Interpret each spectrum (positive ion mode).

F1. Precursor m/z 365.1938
abundant (>50%) at m/z 365.1932 [C18H30NaO6+ (precursor)].
less abundant (10-50%) at m/z 81.0700 [C6H9+], 95.0855 [C7H11+], 107.0854 [C8H11+], 119.0853 [C9H11+], 121.1012 [C9H13+], 126.0219, 143.0885, 201.0544.
low abundance (<10%) at m/z 261.1454 [C14H22NaO3+].
Annotation: Tentative composition C18H30NaO6+. This spectrum alone may not be enough to confirm it. Estimated probability 0.64. Retention 252 s.

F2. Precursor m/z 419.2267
abundant (>50%) at m/z 95.0854 [C7H11+], 189.1637 [C14H21+], 207.1743 [C14H23O+].
less abundant (10-50%) at m/z 81.0700 [C6H9+], 83.0856 [C6H11+], 109.1011 [C8H13+], 123.1167 [C9H15+], 179.1792 [C13H23+], 197.1898 [C13H25O+], 225.1848 [C14H25O2+].
Annotation: C20H35O9+; most likely C20H34O9 as [M+H]+. No structure assigned. Estimated probability 0.86. Retention 253 s.

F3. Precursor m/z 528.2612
abundant (>50%) at m/z 309.2569 [C23H33+], 355.2632 [C24H35O2+], 430.2950 [C26H40NO4+].
less abundant (10-50%) at m/z 107.0854 [C8H11+], 145.1012 [C11H13+], 147.1167 [C11H15+], 201.1638 [C15H21+], 215.1795 [C16H23+], 319.2415 [C24H31+], 337.2523 [C24H33O+].
Annotation: C26H42NO8S+; most likely C26H41NO8S as [M+H]+. No structure assigned. Estimated probability 0.83. Retention 254 s.
Chance of each structure for C26H41NO8S [M+H]+: CC(CCC(=O)NCC(=O)O)C1CCC2C3CCC4CC(OS(=O)(=O)O)CCC4(C)C3CC(=O)C12C (in silico) 0.12; not listed 0.88

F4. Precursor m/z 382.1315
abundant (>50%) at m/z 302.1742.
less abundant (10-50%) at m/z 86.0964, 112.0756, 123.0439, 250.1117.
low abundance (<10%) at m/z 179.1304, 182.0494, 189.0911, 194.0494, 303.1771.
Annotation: Precursor loses SO3 to 302.1742. Fragments with one fitting formula: 123.0439 C7H7O2+, 112.0756 C6H10NO+, 86.0964 C5H12N+. Possible markers: 86.0964 (leucine or isoleucine immonium). Retention 255 s.

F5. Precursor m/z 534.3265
abundant (>50%) at m/z 62.0604 [C2H8NO+], 322.2736 [C20H36NO2+].
less abundant (10-50%) at m/z 81.0699 [C6H9+], 95.0854 [C7H11+], 340.2842 [C20H38NO3+], 358.2949 [C20H40NO4+].
low abundance (<10%) at m/z 112.0211, 121.1011 [C9H13+], 141.0188 [C6H5O4+], 359.2203.
Annotation: C26H48NO10+; most likely C26H47NO10 as [M+H]+. No structure assigned. Estimated probability 0.79. Retention 255 s.

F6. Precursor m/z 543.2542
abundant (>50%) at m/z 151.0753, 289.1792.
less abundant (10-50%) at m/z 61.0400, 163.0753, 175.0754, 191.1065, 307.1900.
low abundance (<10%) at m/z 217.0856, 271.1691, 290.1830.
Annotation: Tentative formulas, best first: C25H39N2O11+ (95% of fragment height). If C25H39N2O11+: peaks explained: 307.1900 C18H27O4+, 289.1792 C18H25O3+, 271.1691 C18H23O2+, 217.0856 C13H13O3+, 191.1065 C12H15O2+, 175.0754 C11H11O2+, 163.0753 C10H11O2+, 151.0753 C9H11O2+. Retention 256 s.

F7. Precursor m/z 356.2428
abundant (>50%) at m/z 153.1273 [C10H17O+], 356.2427 [C19H34NO5+ (precursor)].
less abundant (10-50%) at m/z 60.0812 [C3H10N+], 85.0284 [C4H5O2+].
low abundance (<10%) at m/z 67.0545 [C5H7+], 79.0543 [C6H7+], 83.0491 [C5H7O+], 93.0698 [C7H9+], 107.0855 [C8H11+], 135.1167 [C10H15+].
Annotation: C19H34NO5+; most likely C19H33NO5 as [M+H]+. No structure assigned. Estimated probability 0.82. Retention 256 s.

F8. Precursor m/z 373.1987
abundant (>50%) at m/z 355.2632.
less abundant (10-50%) at m/z 81.0700 [C6H9+], 95.0854 [C7H11+], 107.0854 [C8H11+], 119.0854 [C9H11+], 145.1010 [C11H13+], 147.1165 [C11H15+], 159.1170 [C12H15+], 213.1637 [C16H21+], 373.1987 [C20H30NaO5+ (precursor)].
Annotation: C20H30NaO5+; most likely C20H30O5 as [M+Na]+. No structure assigned. Estimated probability 0.75. Retention 257 s.

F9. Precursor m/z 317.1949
abundant (>50%) at m/z 85.0285 [C4H5O2+], 263.1637 [C16H23O3+].
less abundant (10-50%) at m/z 77.0057, 86.0318, 87.0324, 94.0321, 201.0544, 235.1693 [C15H23O2+], 257.1644, 281.1741 [C16H25O4+].
Annotation: Tentative composition C16H29O6+. A better scan would help confirm this. Estimated probability 0.54. Retention 257 s.

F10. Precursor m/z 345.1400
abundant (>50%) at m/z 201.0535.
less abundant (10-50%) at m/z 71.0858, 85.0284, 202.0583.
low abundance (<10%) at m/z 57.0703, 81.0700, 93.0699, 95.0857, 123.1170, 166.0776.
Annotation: Tentative formulas, best first: C13H21N4O7+ (96% of fragment height). Fragments with one fitting formula: 123.1170 C9H15+, 95.0857 C7H11+, 93.0699 C7H9+, 85.0284 C4H5O2+, 81.0700 C6H9+, 71.0858 C5H11+, 57.0703 C4H9+. Retention 257 s.

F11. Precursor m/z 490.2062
abundant (>50%) at m/z 112.0756 [C6H10NO+], 229.0858 [C14H13O3+].
less abundant (10-50%) at m/z 69.0701 [C5H9+], 169.0647 [C12H9O+], 197.0596 [C13H9O2+], 201.0907 [C13H13O2+], 314.1741 [C19H24NO3+].
low abundance (<10%) at m/z 84.0808 [C5H10N+], 86.0964 [C5H12N+], 164.1069 [C10H14NO+].
Annotation: C25H32NO9+; most likely C25H31NO9 as [M+H]+. No structure assigned. Likely class: Organooxygen compounds. Estimated probability 0.89. Retention 258 s.
Chance of each structure for C25H31NO9 [M+H]+: COc1cc(C=CC=CC=CC(=O)N2CCCCC2)ccc1OC1OC(C(=O)O)C(O)C(O)C1O (in silico) 0.15; not listed 0.85

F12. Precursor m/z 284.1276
abundant (>50%) at m/z 120.0807 [C8H10N+], 201.0544 [C12H9O3+].
less abundant (10-50%) at m/z 85.0285 [C4H5O2+], 91.0541 [C7H7+], 166.0863 [C9H12NO2+], 171.0431 [C11H7O2+], 199.0381 [C12H7O3+].
low abundance (<10%) at m/z 69.0701 [C5H9+], 95.0855 [C7H11+], 247.1686.
Annotation: Likely O=C(Cc1ccccc1)NC(Cc1ccccc1)C(=O)O or a close isomer (C17H17NO3, [M+H]+). Estimated probability 0.76. Retention 258 s.
Chance of each structure for C17H17NO3 [M+H]+: O=C(Cc1ccccc1)NC(Cc1ccccc1)C(=O)O 0.45; not listed 0.55

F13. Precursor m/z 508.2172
abundant (>50%) at m/z 332.1851 [C19H26NO4+].
less abundant (10-50%) at m/z 86.0964 [C5H12N+], 112.0756 [C6H10NO+], 114.0661, 151.0388 [C8H7O3+], 182.1537 [C11H20NO+], 194.1539 [C12H20NO+], 214.9646, 232.9755, 279.2307.
Annotation: Tentative composition C25H34NO10+. Estimated probability 0.81. Retention 258 s.

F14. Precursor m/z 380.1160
abundant (>50%) at m/z 112.0756 [C6H10NO+], 169.0647 [C12H9O+], 215.0701 [C13H11O3+], 300.1586 [C18H22NO3+].
less abundant (10-50%) at m/z 69.0701 [C5H9+], 86.0964 [C5H12N+], 141.0697 [C11H9+], 187.0752 [C12H11O2+], 197.0596 [C13H9O2+], 380.1162 [C18H22NO6S+ (precursor)].
Annotation: C18H22NO6S+; most likely C18H21NO6S as [M+H]+. No structure assigned. Estimated probability 0.72. Retention 258 s.
Chance of each structure for C18H21NO6S [M+H]+: O=C(C=CC=CC=Cc1ccc(OS(=O)(=O)O)c(O)c1)N1CCCCC1 (in silico) 0.05; O=C(C=CC=CC=Cc1ccc(O)c(OS(=O)(=O)O)c1)N1CCCCC1 (in silico) 0.05; not listed 0.90

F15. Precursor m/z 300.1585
abundant (>50%) at m/z 112.0756 [C6H10NO+], 169.0648 [C12H9O+], 215.0702 [C13H11O3+].
less abundant (10-50%) at m/z 69.0702 [C5H9+], 86.0965 [C5H12N+], 141.0698 [C11H9+], 173.0598 [C11H9O2+], 187.0753 [C12H11O2+], 197.0596 [C13H9O2+], 300.1587 [C18H22NO3+ (precursor)].
Annotation: [M+H]+ of C18H21NO3; best candidate, uncertain: O=C(C=CC=CC=Cc1ccc(O)c(O)c1)N1CCCCC1. Estimated probability 0.56. Retention 259 s.
Chance of each structure for C18H21NO3 [M+H]+: O=C(C=CC=CC=Cc1ccc(O)c(O)c1)N1CCCCC1 0.56; not listed 0.44

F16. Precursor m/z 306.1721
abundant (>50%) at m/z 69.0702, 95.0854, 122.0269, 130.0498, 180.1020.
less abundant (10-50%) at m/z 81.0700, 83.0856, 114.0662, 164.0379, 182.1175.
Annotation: Tentative formulas, best first: C14H28NO4S+ (88% of fragment height). Fragments with one fitting formula: 130.0498 C5H8NO3+, 95.0854 C7H11+, 83.0856 C6H11+, 81.0700 C6H9+, 69.0702 C5H9+. Retention 259 s.

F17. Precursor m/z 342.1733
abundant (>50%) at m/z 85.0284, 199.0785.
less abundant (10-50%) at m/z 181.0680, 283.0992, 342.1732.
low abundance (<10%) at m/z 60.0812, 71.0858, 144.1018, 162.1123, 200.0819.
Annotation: Tentative formulas, best first: C17H28NO4S+ (86% of fragment height). The first would be C17H27NO4S as [M+H]+. If C17H28NO4S+: assigned ions: 283.0992 C14H19O4S+, 199.0785 C10H15O2S+, 181.0680 C10H13OS+, 85.0284 C4H5O2+, 60.0812 C3H10N+. Precursor loses C3H9N to 283.0992. Retention 259 s.

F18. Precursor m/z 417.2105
abundant (>50%) at m/z 93.0698 [C7H9+], 95.0854 [C7H11+], 121.1010 [C9H13+], 177.1637 [C13H21+], 187.1478 [C14H19+], 205.1586 [C14H21O+], 223.1692 [C14H23O2+].
less abundant (10-50%) at m/z 107.0855 [C8H11+], 135.1167 [C10H15+], 163.1479 [C12H19+].
Annotation: Tentative composition C20H33O9+. Estimated probability 0.63. Retention 260 s.

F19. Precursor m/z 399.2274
abundant (>50%) at m/z 168.1019 [C9H14NO2+].
less abundant (10-50%) at m/z 81.0700 [C6H9+], 85.0284 [C4H5O2+], 95.0856 [C7H11+], 107.0489 [C7H7O+], 107.0855 [C8H11+], 108.0808 [C7H10N+], 109.1012 [C8H13+], 274.1434 [C16H20NO3+], 293.1850 [C16H25N2O3+].
Annotation: C23H31N2O4+; most likely C23H30N2O4 as [M+H]+. No structure assigned. Estimated probability 0.83. Retention 260 s.

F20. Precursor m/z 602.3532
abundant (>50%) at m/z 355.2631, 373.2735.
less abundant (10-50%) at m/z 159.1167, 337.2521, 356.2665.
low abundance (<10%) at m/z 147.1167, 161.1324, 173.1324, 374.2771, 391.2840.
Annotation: Composition C30H52NO11+; not identified further. Retention 260 s.

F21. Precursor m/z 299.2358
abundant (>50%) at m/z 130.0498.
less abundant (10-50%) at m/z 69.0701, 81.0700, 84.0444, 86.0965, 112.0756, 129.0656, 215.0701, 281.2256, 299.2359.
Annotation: Precursor loses H2O to 281.2256. Fragments with one fitting formula: 86.0965 C5H12N+, 84.0444 C4H6NO+, 81.0700 C6H9+, 69.0701 C5H9+. Possible markers: 86.0965 (leucine or isoleucine immonium), 84.0444 (glutamate or glutamine fragment). Retention 261 s.

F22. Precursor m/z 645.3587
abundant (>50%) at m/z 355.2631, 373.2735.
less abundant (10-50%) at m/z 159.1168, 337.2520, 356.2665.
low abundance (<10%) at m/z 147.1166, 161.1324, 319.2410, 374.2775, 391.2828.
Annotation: Tentative formulas, best first: C31H53N2O12+ (100% of fragment height). Fragments with one fitting formula: 161.1324 C12H17+, 159.1168 C12H15+, 147.1166 C11H15+. Retention 262 s.

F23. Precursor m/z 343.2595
abundant (>50%) at m/z 162.1124 [C7H16NO3+].
less abundant (10-50%) at m/z 85.0284 [C4H5O2+], 182.1539 [C11H20NO+], 284.1852 [C15H26NO4+], 289.1797, 343.2550 [C18H35N2O4+ (precursor)].
low abundance (<10%) at m/z 81.0701 [C6H9+], 95.0855 [C7H11+], 163.0754 [C10H11O2+], 219.1744 [C15H23O+].
Annotation: Tentative composition C18H35N2O4+. Estimated probability 0.51. Retention 262 s.

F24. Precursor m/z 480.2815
abundant (>50%) at m/z 207.1743 [C14H23O+], 251.2002 [C16H27O2+], 269.2105 [C16H29O3+].
less abundant (10-50%) at m/z 81.0699 [C6H9+], 95.0854 [C7H11+], 121.1011 [C9H13+], 189.1637 [C14H21+], 205.1950 [C15H25+], 225.1847 [C14H25O2+], 233.1898 [C16H25O+].
Annotation: Tentative composition C22H42NO10+. A better scan would help confirm this. Estimated probability 0.70. Retention 263 s.

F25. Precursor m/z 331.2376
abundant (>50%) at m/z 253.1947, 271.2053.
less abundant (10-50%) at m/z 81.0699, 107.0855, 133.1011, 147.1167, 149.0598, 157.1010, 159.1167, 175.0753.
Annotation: Tentative formulas, best first: C20H31N2O2+ (97% of fragment height). The first would be C20H30N2O2 as [M+H]+. If C20H31N2O2+: main product ions: 271.2053 C19H27O+, 253.1947 C19H25+, 175.0753 C11H11O2+, 159.1167 C12H15+, 157.1010 C12H13+, 149.0598 C9H9O2+, 147.1167 C11H15+, 133.1011 C10H13+, 107.0855 C8H11+, 81.0699 C6H9+. Retention 263 s.

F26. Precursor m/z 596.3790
abundant (>50%) at m/z 126.0549 [C6H8NO2+], 138.0548 [C7H8NO2+], 204.0866 [C8H14NO5+].
less abundant (10-50%) at m/z 84.0444 [C4H6NO+], 144.0654 [C6H10NO3+], 168.0654 [C8H10NO3+], 186.0759 [C8H12NO4+].
low abundance (<10%) at m/z 98.0599 [C5H8NO+], 222.0969, 357.2779 [C24H37O2+].
Annotation: Tentatively CC(=O)NC1C(OC2CC3C4CCC(C(C)CCC(=O)O)C4(C)CCC3C3(C)CCC(O)CC23)OC(CO)C(O)C1O or a related isomer (C32H53NO9, [M+H]+). Likely class: Steroids and steroid derivatives. Estimated probability 0.52. Retention 264 s.
Chance of each structure for C32H53NO9 [M+H]+: CC(=O)NC1C(OC2CC3C4CCC(C(C)CCC(=O)O)C4(C)CCC3C3(C)CCC(O)CC23)OC(CO)C(O)C1O 0.11; CC(=O)NC1C(OC2CCC3(C)C(C2)CC(O)C2C3CCC3(C)C(C(C)CCC(=O)O)CCC23)OC(CO)C(O)C1O 0.08; CC(=O)NC1C(OC2CC3CC(O)CCC3(C)C3CCC4(C)C(C(C)CCC(=O)O)CCC4C23)OC(CO)C(O)C1O 0.05; CC(=O)NC1C(OC2CCC3(C)C(CCC4C3CC(O)C3(C)C(C(C)CCC(=O)O)CCC43)C2)OC(CO)C(O)C1O 0.05; CC(=O)NC1C(OC2CCC3(C)C(C2)C(O)CC2C4CCC(C(C)CCC(=O)O)C4(C)CCC23)OC(CO)C(O)C1O 0.04; not listed 0.67

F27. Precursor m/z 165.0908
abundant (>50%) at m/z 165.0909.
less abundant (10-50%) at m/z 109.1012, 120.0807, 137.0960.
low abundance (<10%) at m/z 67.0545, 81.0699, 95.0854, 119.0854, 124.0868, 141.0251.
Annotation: Precursor loses CO to 137.0960, CH2O2 to 119.0854. Fragments with one fitting formula: 137.0960 C9H13O+, 124.0868 C6H10N3+, 120.0807 C8H10N+, 119.0854 C9H11+, 109.1012 C8H13+, 95.0854 C7H11+, 81.0699 C6H9+, 67.0545 C5H7+. Possible markers: 120.0807 (phenylalanine immonium). Retention 264 s.

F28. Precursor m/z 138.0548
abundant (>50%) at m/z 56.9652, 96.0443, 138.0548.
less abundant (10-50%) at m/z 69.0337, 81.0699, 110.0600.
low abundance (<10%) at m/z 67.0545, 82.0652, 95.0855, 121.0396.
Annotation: Composition C7H8NO2+; not identified further. Retention 264 s.

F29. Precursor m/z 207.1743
abundant (>50%) at m/z 84.9597, 189.1636 [C14H21+], 207.1742 [C14H23O+ (precursor)].
less abundant (10-50%) at m/z 81.0700 [C6H9+], 102.9702, 109.1011 [C8H13+], 119.0853 [C9H11+], 133.1012 [C10H13+], 143.9968, 147.1168 [C11H15+].
Annotation: Composition C14H23O+; not identified further. Possibly formed in the source. Estimated probability 1.00. Retention 264 s.

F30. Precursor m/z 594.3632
abundant (>50%) at m/z 126.0549 [C6H8NO2+], 138.0549 [C7H8NO2+], 204.0866 [C8H14NO5+].
less abundant (10-50%) at m/z 84.0444 [C4H6NO+], 144.0654 [C6H10NO3+], 168.0654 [C8H10NO3+], 186.0760 [C8H12NO4+].
low abundance (<10%) at m/z 159.1166, 205.0898, 355.2626 [C24H35O2+].
Annotation: Tentatively CC(=O)NC1C(OC2C=C3CC(O)CCC3(C)C3CCC4(C)C(C(C)CCC(=O)O)CCC4C23)OC(CO)C(O)C1O or a related isomer (C32H51NO9, [M+H]+). Likely class: Steroids and steroid derivatives. Estimated probability 0.51. Retention 265 s.
Chance of each structure: CC(=O)NC1C(OC2C=C3CC(O)CCC3(C)C3CCC4(C)C(C(C)CCC(=O)O)CCC4C23)OC(CO)C(O)C1O as [M+H]+ 0.34; CC(=O)NC1C(OC2CCC3(C)C(C2)C(O)C(O)C2C4CCC(C(C)CCC(=O)O)C4(C)CCC23)OC(CO)C(O)C1O as [M+H-H2O]+ 0.08; not listed 0.58

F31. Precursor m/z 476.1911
abundant (>50%) at m/z 112.0756 [C6H10NO+], 215.0702 [C13H11O3+], 300.1587 [C18H22NO3+].
less abundant (10-50%) at m/z 69.0701 [C5H9+], 86.0965 [C5H12N+], 164.1067 [C10H14NO+], 169.0647 [C12H9O+], 187.0752 [C12H11O2+].
low abundance (<10%) at m/z 197.0597 [C13H9O2+], 301.1620.
Annotation: C24H30NO9+; most likely C24H29NO9 as [M+H]+. No structure assigned. Estimated probability 0.83. Retention 266 s.

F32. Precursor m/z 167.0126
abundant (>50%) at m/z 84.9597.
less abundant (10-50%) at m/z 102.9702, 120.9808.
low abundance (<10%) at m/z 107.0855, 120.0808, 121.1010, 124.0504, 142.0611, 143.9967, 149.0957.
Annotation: Likely inorganic or metal-containing ion. A better scan would help confirm this. Estimated probability 0.78. Retention 266 s.

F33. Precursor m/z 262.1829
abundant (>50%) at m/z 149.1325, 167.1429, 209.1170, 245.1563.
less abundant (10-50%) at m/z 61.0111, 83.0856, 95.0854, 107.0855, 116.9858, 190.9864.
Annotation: Precursor loses NH3 to 245.1563. Fragments with one fitting formula: 83.0856 C6H11+. Retention 267 s.

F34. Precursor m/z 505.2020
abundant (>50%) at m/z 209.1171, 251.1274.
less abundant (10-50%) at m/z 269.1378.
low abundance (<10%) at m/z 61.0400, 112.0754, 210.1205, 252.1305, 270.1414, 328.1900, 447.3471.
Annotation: Tentative formulas, best first: C21H33N2O12+ (96% of fragment height). If C21H33N2O12+: main product ions: 269.1378 C14H21O5+, 251.1274 C14H19O4+, 209.1171 C12H17O3+. Retention 268 s.

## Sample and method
Organism or sample type: Homo sapiens
MS platform: Q Exactive
Preparation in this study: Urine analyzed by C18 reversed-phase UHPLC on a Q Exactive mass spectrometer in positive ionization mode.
This injection: material: urine; method: C18 RP-UHPLC positive mode, Q Exactive; clinical group: healthy
Project: SEED Grants - - Urine
Keywords: GNPS, Urine, SEED Grants, Metabolomics
Repository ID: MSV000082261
